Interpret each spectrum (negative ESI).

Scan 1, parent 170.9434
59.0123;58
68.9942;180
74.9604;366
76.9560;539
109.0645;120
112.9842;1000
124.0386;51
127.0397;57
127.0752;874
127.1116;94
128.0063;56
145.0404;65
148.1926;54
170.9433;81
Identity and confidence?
Reads as inorganic or metal-containing ion. (p = 0.80) The spectrum may be mixed. Observed at 1801 s. CE 21.5.

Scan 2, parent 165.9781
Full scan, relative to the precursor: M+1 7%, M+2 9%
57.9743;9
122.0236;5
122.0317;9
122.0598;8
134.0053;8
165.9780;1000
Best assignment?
Reads as inorganic or metal-containing ion. A better scan would help confirm this. (p = 0.78). Observed at 1804 s. CE 21.5.

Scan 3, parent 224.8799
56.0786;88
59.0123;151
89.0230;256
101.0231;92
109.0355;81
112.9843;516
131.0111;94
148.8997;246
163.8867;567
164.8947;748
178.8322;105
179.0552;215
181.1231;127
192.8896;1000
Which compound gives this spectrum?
Reads as inorganic or metal-containing ion. (p = 0.80) The spectrum may be mixed. Observed at 1799 s. CE 21.5.

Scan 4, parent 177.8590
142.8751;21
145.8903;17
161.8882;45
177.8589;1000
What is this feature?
Reads as inorganic or metal-containing ion. A better scan would help confirm this. (p = 0.78). Observed at 1802 s. CE 21.5.

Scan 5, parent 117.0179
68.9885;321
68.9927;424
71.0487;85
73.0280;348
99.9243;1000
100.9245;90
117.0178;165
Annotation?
Reads as inorganic or metal-containing ion. A better scan would help confirm this. (p = 0.78) The spectrum may be mixed. Observed at 1801 s. CE 21.5.

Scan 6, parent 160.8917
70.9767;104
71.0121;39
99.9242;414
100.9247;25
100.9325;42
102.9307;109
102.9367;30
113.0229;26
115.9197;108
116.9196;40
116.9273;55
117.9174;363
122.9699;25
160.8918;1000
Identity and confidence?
Reads as inorganic or metal-containing ion. (p = 0.80) The spectrum may be mixed. Observed at 1803 s. CE 21.5.

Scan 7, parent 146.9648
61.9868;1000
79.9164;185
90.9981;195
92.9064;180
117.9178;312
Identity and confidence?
Reads as inorganic or metal-containing ion. (p = 0.65). Observed at 1801 s. CE 21.5.

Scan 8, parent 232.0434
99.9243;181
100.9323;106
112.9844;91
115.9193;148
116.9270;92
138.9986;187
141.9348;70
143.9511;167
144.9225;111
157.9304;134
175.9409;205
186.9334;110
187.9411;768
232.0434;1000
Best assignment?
Reads as inorganic or metal-containing ion. (p = 0.80) The spectrum may be mixed. Observed at 1799 s. CE 21.5.

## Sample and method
Species: Solanum lycopersicum
Mass spectrometer: Thermo Q Exactive Plus Orbitrap
Study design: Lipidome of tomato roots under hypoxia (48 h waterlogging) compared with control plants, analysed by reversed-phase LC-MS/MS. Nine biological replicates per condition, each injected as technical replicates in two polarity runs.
This injection: treatment: hypoxia (48 h waterlogging); strain: Moneymaker; extract: isopropanol/chloroform/methanol lipid extraction; method: C30 reversed phase, negative mode; material: roots
Dataset: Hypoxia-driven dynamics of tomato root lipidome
